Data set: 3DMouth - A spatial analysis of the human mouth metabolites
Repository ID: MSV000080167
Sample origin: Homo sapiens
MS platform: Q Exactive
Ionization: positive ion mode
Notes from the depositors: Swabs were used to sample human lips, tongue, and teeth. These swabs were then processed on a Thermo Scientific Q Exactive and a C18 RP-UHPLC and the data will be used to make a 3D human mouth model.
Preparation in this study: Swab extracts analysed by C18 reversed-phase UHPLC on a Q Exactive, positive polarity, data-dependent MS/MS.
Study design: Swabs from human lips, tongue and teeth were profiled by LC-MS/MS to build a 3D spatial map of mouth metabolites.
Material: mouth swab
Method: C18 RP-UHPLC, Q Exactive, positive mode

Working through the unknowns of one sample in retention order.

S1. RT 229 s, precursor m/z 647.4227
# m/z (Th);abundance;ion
87.0445;108;C4H7O2+
87.0809;235;C5H11O+
89.0602;814;C4H9O2+
103.0757;1000;C5H11O2+
104.0789;66;
117.0911;154;C6H13O2+
131.1066;279;C7H15O2+
133.0858;215;
147.1014;292;C7H15O3+
175.1325;76;C9H19O3+
Identity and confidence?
Tentative composition C30H63O14+. (p = 0.55).
Possible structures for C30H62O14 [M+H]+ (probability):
- CCCOCCOCCOCCOCCOCCOCCOCCOCCOCCOCCOCCOCCOCCOC, p=0.08
- COCCOCCOCCOCCOCCOCCOCCOCCOCCOCCOCCOCCOCCOC(C)C (in silico), p=0.04
- none of these, p=0.88

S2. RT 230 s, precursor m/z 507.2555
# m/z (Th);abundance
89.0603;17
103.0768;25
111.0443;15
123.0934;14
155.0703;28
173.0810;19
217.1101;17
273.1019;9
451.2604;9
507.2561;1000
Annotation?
Tentative composition C22H44KO10+. This ion alone may not settle the call.

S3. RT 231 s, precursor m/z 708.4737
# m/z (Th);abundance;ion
87.0446;85;C4H7O2+
87.0810;294;C5H11O+
89.0602;798;C4H9O2+
103.0757;1000;C5H11O2+
117.0912;157;C6H13O2+
131.1067;329;C7H15O2+
133.0860;178;
147.1015;325;C7H15O3+
175.1328;128;C9H19O3+
708.4742;129;C32H70NO15+ precursor
Best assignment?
Likely formula C32H66O15 ([M+NH4]+, ion C32H70NO15+). Likely class: Organooxygen compounds. (p = 0.73)
